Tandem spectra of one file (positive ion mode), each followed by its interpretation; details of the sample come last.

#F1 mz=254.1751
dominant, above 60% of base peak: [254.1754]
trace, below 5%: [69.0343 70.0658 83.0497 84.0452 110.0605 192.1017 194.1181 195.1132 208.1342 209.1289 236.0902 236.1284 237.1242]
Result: Ion formula probably C14H24NO3+. A better scan would help confirm this. Estimated probability 0.78. Eluted at 128 s.
Annotated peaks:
m/z 254.1754 C14H24NO3+ precursor
m/z 208.1342 C12H18NO2+ loss of C2H6O
m/z 194.1181 C11H16NO2+ loss of C3H8O
m/z 192.1017 C11H14NO2+ loss of C3H10O
m/z 110.0605 C6H8NO+
m/z 84.0452 C4H6NO+
m/z 83.0497 C5H7O+
m/z 70.0658 C4H8N+
m/z 69.0343 C4H5O+

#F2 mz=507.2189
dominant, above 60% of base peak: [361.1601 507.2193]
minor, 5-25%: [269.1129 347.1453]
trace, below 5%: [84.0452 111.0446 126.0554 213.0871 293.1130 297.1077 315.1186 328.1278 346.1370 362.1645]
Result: Ion formula probably C21H35N2O12+. Estimated probability 0.88. Eluted at 129 s.
Annotated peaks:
m/z 507.2193 C21H35N2O12+ precursor
m/z 347.1453 C14H23N2O8+
m/z 315.1186 C13H19N2O7+
m/z 213.0871 C9H13N2O4+
m/z 126.0554 C6H8NO2+
m/z 111.0446 C6H7O2+
m/z 84.0452 C4H6NO+

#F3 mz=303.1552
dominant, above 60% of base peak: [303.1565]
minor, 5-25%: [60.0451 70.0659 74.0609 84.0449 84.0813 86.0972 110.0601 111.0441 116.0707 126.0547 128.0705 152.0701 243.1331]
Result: Ion formula probably C13H23N2O6+. Another ion of the same compound would help confirm this. Estimated probability 0.68. Eluted at 129 s.
Annotated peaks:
m/z 303.1565 C13H23N2O6+ precursor
m/z 128.0705 C6H10NO2+
m/z 126.0547 C6H8NO2+
m/z 116.0707 C5H10NO2+
m/z 111.0441 C6H7O2+
m/z 110.0601 C6H8NO+
m/z 86.0972 C5H12N+
m/z 84.0813 C5H10N+
m/z 84.0449 C4H6NO+
m/z 74.0609 C3H8NO+
m/z 70.0659 C4H8N+
m/z 60.0451 C2H6NO+

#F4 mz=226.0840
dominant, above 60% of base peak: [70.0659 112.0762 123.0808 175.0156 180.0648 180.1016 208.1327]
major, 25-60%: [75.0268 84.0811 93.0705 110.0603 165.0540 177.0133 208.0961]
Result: Low-mass fragments fit 112.0762 C6H10NO+, 110.0603 C6H8NO+, 93.0705 C7H9+, 84.0811 C5H10N+, 70.0659 C4H8N+. Possible markers: 84.0811 (lysine or pipecolate immonium), 70.0659 (proline immonium). Eluted at 130 s.

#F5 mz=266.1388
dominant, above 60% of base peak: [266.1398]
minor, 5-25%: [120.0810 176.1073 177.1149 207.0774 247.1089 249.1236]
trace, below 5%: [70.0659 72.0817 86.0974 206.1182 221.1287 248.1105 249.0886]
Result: Ion formula probably C14H20NO4+. Estimated probability 0.87. Eluted at 131 s.
Annotated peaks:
m/z 266.1398 C14H20NO4+ precursor
m/z 206.1182 C12H16NO2+ loss of C2H4O2
m/z 176.1073 C11H14NO+ loss of C3H6O3
m/z 120.0810 C8H10N+
m/z 86.0974 C5H12N+
m/z 72.0817 C4H10N+
m/z 70.0659 C4H8N+

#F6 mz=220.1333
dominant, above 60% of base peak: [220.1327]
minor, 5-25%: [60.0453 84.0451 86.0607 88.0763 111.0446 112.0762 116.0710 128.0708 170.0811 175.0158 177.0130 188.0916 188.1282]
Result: Ion C13H18NO2+, likely [M+H]+ of C13H17NO2; structure open. Estimated probability 0.73. Eluted at 132 s.
Annotated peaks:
m/z 220.1327 C13H18NO2+ precursor
m/z 128.0708 C6H10NO2+ loss of C7H8
m/z 116.0710 C5H10NO2+
m/z 112.0762 C6H10NO+
m/z 111.0446 C6H7O2+
m/z 88.0763 C4H10NO+
m/z 86.0607 C4H8NO+
m/z 84.0451 C4H6NO+
m/z 60.0453 C2H6NO+

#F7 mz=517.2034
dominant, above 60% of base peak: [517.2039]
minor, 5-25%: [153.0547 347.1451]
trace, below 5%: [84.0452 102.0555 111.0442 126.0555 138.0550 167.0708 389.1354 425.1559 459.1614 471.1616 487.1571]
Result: Ion C22H33N2O12+, likely [M+H]+ of C22H32N2O12; structure open. Estimated probability 0.74. Eluted at 132 s.
Annotated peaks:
m/z 517.2039 C22H33N2O12+ precursor
m/z 487.1571 C20H27N2O12+ loss of C2H6
m/z 471.1616 C20H27N2O11+ loss of C2H6O
m/z 459.1614 C19H27N2O11+ loss of C3H6O
m/z 425.1559 C19H25N2O9+ loss of C3H8O3
m/z 389.1354 C19H21N2O7+
m/z 347.1451 C14H23N2O8+
m/z 167.0708 C9H11O3+
m/z 153.0547 C8H9O3+
m/z 138.0550 C7H8NO2+
m/z 126.0555 C6H8NO2+
m/z 111.0442 C6H7O2+
m/z 102.0555 C4H8NO2+
m/z 84.0452 C4H6NO+
Structure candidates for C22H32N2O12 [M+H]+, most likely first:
COC1=C(NC(CCC(NC2=C(OC)C(=O)CC(O)(CO)C2)C(=O)O)C(=O)O)CC(O)(CO)CC1=O (in silico) 12%
other 88%

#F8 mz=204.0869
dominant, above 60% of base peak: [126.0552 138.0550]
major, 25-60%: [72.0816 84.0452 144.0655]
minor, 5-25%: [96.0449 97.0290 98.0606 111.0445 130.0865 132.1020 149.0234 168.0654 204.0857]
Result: [M+H-H2O]+ of C8H15NO6; probably N-acetylglucosamine, CC(=O)NC1C(O)OC(CO)C(O)C1O or a near isomer. Likely class: Organooxygen compounds. Estimated probability 0.72. Eluted at 132 s.
Annotated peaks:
m/z 204.0857 C8H14NO5+ precursor
m/z 168.0654 C8H10NO3+ loss of 2 H2O
m/z 144.0655 C6H10NO3+ loss of C2H4O2
m/z 138.0550 C7H8NO2+ loss of CH6O3
m/z 132.1020 C6H14NO2+ loss of C2O3
m/z 130.0865 C6H12NO2+ loss of C2H2O3
m/z 126.0552 C6H8NO2+ loss of C2H6O3
m/z 111.0445 C6H7O2+ loss of C2H7NO3
m/z 98.0606 C5H8NO+
m/z 97.0290 C5H5O2+
m/z 96.0449 C5H6NO+
m/z 84.0452 C4H6NO+
m/z 72.0816 C4H10N+
Structure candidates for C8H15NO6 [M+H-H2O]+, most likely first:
N-acetylglucosamine, CC(=O)NC1C(O)OC(CO)C(O)C1O 21%
N-Acetyl-D-Mannosamine, CC(=O)NC(C=O)C(O)C(O)C(O)CO 5%
CC(=O)NC1C(O)C(O)OC(CO)C1O 4%
other 70%

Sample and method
Source given for the study: environmental samples
Sample: material: algae extract 15% in marine DOM; method: laboratory 12; extract: PPL solid-phase extraction
Title: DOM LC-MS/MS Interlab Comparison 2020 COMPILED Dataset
